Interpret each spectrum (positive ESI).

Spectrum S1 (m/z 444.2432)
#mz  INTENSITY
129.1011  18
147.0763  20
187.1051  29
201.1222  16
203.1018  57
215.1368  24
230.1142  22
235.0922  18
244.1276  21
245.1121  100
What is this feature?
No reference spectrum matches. Formula: undetermined. Small ions: 147.0763 C5H11N2O3+. It comes off at 2.4 min.

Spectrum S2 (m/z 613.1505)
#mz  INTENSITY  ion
97.0314  29
136.0623  100
146.0565  12  C4H8N3O3+
147.1135  12  C6H15N2O2+
152.0562  38  C5H6N5O+
188.0693  18
209.1449  10
348.0702  33
349.0641  12
462.1021  11
Best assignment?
C20H26N10O11P+; most likely C20H25N10O11P as [M+H]+. No structure assigned. This scan alone may not settle the call. It comes off at 2.2 min.
Ranked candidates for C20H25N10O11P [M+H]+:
  Nc1nc2c(ncn2C2OC(COP(=O)(O)OC3C(CO)OC(n4cnc5c(N)ncnc54)C3O)C(O)C2O)c(=O)[nH]1 (0.13)
  Nc1nc2c(ncn2C2OC(CO)C(OP(=O)(O)OCC3OC(n4cnc5c(N)ncnc54)C(O)C3O)C2O)c(=O)[nH]1 (0.10)
  Nc1nc2c(ncn2C2OC(CO)C(O)C2OP(=O)(O)OCC2OC(n3cnc4c(N)ncnc43)C(O)C2O)c(=O)[nH]1 (0.09)
  not listed (0.68)

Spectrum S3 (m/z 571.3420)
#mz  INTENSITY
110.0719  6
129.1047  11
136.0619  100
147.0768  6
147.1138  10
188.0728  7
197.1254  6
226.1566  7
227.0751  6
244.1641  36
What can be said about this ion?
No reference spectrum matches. Formula: undetermined. Small ions: 147.0768 C5H11N2O3+, 136.0619 C5H6N5+. Commonly read as 136.0619 (protonated adenine), though other structures fit. It comes off at 2.3 min.

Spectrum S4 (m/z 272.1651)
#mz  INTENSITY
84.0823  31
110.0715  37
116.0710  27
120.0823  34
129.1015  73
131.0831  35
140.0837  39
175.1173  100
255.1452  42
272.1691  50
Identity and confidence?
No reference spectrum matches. Formula: undetermined. Small ions: 116.0710 C5H10NO2+, 110.0715 C5H8N3+. Commonly read as 110.0715 (histidine immonium), though other structures fit. It comes off at 2.5 min.

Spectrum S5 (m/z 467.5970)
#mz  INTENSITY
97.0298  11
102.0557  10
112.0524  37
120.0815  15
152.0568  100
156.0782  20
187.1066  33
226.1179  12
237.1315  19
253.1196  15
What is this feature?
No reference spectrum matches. Formula: undetermined. It comes off at 2.4 min.

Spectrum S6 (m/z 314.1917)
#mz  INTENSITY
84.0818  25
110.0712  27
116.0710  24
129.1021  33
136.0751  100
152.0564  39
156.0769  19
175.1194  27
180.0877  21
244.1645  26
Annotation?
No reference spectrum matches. Formula: undetermined. Small ions: 156.0769 C6H10N3O2+, 116.0710 C5H10NO2+, 110.0712 C5H8N3+. Commonly read as 110.0712 (histidine immonium), though other structures fit. It comes off at 2.3 min.

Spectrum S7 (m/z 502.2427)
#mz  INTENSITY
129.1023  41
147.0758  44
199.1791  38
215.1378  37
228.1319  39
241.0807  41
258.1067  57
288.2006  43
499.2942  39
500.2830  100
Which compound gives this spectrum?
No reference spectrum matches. Formula: undetermined. Small ions: 147.0758 C5H11N2O3+, 129.1023 C6H13N2O+. It comes off at 2.4 min.

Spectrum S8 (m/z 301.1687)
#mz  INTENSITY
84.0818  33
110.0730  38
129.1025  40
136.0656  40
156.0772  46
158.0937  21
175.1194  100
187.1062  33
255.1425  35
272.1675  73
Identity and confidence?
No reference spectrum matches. Formula: undetermined. Small ions: 129.1025 C6H13N2O+. It comes off at 2.4 min.

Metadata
Organism: Mus musculus
MS platform: maXis 4G
Sample metadata: treatment: glycocholic acid gavage; material: duodenum; extract: methanol-water (7:3)
Dataset: Bile acids gavage experiment
MassIVE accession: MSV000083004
